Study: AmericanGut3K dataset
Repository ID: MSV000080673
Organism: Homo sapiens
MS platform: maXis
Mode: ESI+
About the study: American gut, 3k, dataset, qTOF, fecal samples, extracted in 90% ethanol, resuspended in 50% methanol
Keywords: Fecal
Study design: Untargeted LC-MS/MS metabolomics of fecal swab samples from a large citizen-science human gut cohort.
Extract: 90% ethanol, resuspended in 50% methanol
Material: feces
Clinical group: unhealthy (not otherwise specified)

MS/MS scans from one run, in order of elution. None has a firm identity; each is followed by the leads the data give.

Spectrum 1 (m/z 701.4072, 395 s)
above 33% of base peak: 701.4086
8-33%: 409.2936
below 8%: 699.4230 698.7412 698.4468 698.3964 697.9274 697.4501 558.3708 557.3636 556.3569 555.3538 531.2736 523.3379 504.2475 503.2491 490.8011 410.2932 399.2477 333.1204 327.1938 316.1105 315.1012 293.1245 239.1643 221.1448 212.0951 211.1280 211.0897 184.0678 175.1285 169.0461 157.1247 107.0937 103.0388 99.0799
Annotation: Composition C34H62NaO13+; not identified further. This scan alone may not settle the call.

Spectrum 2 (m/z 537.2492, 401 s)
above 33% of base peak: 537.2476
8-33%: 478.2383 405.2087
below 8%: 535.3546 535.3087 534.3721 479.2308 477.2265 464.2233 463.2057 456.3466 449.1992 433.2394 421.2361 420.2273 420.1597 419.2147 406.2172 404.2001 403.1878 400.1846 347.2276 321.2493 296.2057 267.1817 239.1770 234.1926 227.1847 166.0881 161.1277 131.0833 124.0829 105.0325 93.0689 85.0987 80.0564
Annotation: Composition C32H33N4O4+; not identified further. This scan alone may not settle the call.

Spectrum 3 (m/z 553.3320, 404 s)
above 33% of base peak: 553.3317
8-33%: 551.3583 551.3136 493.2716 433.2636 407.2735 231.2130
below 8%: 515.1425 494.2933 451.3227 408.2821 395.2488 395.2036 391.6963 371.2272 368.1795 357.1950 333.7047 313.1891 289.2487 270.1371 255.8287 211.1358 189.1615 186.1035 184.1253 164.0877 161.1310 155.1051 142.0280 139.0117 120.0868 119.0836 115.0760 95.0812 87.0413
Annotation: Ion formula probably C28H50NaO9+. This scan alone may not settle the call.

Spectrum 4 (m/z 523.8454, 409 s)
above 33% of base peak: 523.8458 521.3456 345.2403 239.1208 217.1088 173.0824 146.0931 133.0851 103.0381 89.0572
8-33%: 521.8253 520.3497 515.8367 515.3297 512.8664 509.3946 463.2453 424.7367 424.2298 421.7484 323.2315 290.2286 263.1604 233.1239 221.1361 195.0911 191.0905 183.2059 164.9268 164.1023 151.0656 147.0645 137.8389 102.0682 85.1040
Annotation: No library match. No formula scored well. Low-mass fragments fit 147.0645 C6H11O4+, 133.0851 C6H13O3+, 103.0381 C4H7O3+.

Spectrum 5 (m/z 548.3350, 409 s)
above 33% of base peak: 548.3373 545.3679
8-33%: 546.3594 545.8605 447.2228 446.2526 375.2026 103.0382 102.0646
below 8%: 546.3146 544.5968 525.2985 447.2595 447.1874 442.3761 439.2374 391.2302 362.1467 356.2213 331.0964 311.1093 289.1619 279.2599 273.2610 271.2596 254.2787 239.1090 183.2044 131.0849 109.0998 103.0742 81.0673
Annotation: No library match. No formula scored well. Low-mass fragments fit 131.0849 C10H11+, 103.0382 C4H7O3+.

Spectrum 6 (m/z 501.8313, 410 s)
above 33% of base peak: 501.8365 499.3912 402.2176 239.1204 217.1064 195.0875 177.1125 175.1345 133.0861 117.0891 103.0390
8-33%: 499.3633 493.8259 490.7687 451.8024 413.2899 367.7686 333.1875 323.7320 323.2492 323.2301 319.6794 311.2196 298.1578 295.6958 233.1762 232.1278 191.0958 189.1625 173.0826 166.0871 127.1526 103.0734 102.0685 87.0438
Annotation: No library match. No formula scored well. Low-mass fragments fit 103.0390 C4H7O3+, 87.0438 C4H7O2+.

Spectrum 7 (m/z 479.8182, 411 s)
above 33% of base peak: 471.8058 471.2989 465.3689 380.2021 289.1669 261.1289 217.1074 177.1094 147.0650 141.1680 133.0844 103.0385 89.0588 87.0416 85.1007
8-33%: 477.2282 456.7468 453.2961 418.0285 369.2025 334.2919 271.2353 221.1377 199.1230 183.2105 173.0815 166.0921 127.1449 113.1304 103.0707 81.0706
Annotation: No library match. No formula scored well. Low-mass fragments fit 173.0815 C9H9N4+, 147.0650 C6H11O4+, 103.0385 C4H7O3+, 89.0588 C4H9O2+, 85.1007 C6H13+.

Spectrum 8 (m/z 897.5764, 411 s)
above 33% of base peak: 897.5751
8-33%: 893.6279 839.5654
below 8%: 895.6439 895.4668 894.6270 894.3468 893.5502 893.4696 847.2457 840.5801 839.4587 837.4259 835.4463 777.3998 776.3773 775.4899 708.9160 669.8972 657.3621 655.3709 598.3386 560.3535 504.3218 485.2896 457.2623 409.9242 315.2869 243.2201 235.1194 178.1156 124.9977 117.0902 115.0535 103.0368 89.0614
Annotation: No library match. No formula scored well. Low-mass fragments fit 117.0902 C6H13O2+, 115.0535 C9H7+.

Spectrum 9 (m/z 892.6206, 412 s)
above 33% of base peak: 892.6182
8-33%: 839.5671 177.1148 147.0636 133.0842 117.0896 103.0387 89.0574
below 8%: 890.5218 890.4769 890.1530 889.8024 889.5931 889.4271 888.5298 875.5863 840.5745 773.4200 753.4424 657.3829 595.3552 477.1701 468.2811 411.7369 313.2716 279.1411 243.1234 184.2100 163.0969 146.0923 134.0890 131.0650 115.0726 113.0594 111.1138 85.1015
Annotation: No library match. No formula scored well. Low-mass fragments fit 163.0969 C8H11N4+, 113.0594 C6H9O2+, 103.0387 C4H7O3+.

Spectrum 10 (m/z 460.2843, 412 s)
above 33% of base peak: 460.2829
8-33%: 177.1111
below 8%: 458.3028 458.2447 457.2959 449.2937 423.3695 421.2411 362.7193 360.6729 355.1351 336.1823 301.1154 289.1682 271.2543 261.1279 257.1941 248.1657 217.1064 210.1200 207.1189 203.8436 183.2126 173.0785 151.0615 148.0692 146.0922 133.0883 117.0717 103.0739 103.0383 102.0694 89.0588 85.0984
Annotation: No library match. No formula scored well. Low-mass fragments fit 146.0922 C5H12N3O2+, 103.0383 C4H7O3+.

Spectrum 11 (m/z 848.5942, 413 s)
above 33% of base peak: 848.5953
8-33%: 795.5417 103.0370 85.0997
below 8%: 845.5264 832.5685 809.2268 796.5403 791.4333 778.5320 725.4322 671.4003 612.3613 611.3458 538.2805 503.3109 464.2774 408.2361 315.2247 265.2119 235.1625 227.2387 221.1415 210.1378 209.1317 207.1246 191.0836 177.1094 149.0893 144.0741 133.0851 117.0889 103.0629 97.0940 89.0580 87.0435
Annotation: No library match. No formula scored well. Low-mass fragments fit 133.0851 C6H13O3+, 87.0435 C4H7O2+.

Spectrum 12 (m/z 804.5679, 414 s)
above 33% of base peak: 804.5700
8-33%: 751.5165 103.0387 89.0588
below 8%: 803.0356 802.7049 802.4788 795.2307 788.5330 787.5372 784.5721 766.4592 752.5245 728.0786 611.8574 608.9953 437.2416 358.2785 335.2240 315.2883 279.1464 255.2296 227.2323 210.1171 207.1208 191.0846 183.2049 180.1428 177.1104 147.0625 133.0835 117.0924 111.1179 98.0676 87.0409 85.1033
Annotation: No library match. No formula scored well. Precursor loses NH3 to 787.5372. Low-mass fragments fit 103.0387 C4H7O3+, 89.0588 C4H9O2+.

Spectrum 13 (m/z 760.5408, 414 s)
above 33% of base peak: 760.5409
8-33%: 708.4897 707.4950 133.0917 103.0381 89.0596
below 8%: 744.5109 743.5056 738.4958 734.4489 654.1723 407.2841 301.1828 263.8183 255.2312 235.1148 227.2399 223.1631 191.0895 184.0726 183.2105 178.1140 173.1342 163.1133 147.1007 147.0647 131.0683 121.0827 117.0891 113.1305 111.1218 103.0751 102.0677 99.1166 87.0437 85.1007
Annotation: Composition C37H78NO14+; not identified further. This scan alone may not settle the call.

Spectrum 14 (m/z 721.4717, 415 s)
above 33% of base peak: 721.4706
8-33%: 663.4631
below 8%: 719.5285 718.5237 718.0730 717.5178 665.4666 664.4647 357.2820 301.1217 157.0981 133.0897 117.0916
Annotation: [M+Na]+ of C35H70O13; probably CCCCCCCCCCCCCOCCOCCOCCOCCOCCOCCOCCOCCOCCOCCOCC(=O)O or a near isomer.
Candidates for C35H70O13 [M+Na]+, with the chance of each: CCCCCCCCCCCCCOCCOCCOCCOCCOCCOCCOCCOCCOCCOCCOCC(=O)O, p=0.70; not listed, p=0.30

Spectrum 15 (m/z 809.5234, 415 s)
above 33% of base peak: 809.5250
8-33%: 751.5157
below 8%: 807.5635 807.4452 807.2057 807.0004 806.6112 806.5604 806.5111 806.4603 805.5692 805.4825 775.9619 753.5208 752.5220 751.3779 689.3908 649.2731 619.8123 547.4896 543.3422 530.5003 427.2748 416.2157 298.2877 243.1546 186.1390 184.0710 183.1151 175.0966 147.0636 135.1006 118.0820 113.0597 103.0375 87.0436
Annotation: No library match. No formula scored well. Low-mass fragments fit 135.1006 C6H15O3+, 113.0597 C6H9O2+, 87.0436 C4H7O2+.

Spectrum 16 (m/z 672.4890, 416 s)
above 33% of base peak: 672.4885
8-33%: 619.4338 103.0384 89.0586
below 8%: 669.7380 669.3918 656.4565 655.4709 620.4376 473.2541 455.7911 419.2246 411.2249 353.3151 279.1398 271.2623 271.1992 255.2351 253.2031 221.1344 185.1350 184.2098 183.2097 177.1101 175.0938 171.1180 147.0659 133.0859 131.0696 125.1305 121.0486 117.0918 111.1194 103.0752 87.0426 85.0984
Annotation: Ion formula probably C33H70NO12+.
